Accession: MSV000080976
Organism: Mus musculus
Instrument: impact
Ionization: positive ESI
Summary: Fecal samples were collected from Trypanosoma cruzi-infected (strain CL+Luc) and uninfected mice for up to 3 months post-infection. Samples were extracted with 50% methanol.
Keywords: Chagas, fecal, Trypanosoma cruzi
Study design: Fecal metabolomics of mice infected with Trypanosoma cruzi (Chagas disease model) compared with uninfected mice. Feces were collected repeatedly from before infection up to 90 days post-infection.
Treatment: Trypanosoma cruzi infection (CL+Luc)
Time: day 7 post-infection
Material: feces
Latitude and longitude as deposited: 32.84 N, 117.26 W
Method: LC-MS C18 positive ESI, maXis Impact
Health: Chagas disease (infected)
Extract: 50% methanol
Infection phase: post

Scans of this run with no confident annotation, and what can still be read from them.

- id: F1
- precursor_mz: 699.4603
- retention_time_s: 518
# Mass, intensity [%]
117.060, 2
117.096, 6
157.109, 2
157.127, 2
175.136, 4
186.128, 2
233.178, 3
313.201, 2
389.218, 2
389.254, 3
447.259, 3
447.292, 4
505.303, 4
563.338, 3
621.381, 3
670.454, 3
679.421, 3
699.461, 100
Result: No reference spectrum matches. No confident formula.

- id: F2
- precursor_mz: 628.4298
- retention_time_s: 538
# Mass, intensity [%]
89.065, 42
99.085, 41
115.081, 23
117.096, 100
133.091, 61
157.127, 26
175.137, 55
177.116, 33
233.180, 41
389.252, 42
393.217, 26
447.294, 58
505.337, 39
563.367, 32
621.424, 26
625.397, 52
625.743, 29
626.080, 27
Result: Likely siloxane background ion. This scan alone may not settle the call.

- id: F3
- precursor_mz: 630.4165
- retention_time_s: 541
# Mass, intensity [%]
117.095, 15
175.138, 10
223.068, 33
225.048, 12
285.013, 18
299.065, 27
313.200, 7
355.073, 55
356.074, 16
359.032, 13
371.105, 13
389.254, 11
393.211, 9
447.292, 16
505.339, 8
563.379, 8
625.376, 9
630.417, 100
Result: Likely siloxane background ion.

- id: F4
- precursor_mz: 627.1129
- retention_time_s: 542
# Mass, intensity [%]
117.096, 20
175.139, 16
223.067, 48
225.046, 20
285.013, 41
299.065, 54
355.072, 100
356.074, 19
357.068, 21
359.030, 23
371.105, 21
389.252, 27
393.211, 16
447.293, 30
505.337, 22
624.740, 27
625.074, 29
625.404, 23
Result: Likely siloxane background ion.

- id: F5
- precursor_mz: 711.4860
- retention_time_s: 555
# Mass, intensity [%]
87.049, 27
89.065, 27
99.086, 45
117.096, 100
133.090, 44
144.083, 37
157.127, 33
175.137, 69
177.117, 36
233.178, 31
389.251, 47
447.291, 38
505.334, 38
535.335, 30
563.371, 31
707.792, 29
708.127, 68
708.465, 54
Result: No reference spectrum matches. No confident formula.

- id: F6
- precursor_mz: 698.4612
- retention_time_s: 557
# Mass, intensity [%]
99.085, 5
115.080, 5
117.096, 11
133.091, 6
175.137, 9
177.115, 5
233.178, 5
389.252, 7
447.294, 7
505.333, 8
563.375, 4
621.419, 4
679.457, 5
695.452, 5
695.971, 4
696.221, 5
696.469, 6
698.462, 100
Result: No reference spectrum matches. No confident formula.

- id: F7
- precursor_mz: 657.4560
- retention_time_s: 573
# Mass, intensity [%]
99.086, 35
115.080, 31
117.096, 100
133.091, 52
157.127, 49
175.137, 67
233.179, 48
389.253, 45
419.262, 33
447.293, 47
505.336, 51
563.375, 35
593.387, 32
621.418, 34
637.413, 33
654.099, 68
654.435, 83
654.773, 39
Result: Tentative composition C34H66NaO10+. The call may need more than this one scan. Much of the strong signal is not assigned to this ion.

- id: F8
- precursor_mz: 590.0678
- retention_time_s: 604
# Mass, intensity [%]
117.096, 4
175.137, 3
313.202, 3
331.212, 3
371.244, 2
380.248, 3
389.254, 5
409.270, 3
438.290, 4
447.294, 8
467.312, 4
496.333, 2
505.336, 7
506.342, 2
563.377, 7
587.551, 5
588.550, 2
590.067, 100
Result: Likely inorganic or metal-containing ion. This scan alone may not settle the call.

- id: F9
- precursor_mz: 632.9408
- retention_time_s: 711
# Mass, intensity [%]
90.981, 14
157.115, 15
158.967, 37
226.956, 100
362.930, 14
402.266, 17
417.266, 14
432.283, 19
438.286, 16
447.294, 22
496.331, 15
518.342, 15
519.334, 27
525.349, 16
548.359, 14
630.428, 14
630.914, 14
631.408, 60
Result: Likely inorganic or metal-containing ion. This scan alone may not settle the call.

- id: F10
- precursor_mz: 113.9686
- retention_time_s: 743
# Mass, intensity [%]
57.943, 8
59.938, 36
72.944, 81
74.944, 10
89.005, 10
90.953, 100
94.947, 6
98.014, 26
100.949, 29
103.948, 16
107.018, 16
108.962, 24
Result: Likely inorganic or metal-containing ion.

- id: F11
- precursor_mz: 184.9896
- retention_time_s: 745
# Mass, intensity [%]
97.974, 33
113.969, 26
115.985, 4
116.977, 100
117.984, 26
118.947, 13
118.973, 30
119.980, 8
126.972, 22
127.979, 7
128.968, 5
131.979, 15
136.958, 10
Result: Likely inorganic or metal-containing ion.

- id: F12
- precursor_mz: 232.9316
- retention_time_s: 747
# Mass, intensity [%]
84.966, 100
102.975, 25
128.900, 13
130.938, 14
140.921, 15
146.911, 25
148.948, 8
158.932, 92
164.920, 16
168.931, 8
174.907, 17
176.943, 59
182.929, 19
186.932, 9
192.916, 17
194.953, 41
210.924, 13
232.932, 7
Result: Likely inorganic or metal-containing ion.

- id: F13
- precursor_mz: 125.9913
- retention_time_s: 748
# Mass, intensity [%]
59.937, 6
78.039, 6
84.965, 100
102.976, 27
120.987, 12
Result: Likely inorganic or metal-containing ion.

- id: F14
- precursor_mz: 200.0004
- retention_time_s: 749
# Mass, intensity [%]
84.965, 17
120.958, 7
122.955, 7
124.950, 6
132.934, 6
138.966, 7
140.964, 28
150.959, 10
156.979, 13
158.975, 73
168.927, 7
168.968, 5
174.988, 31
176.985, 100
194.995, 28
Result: Likely inorganic or metal-containing ion.
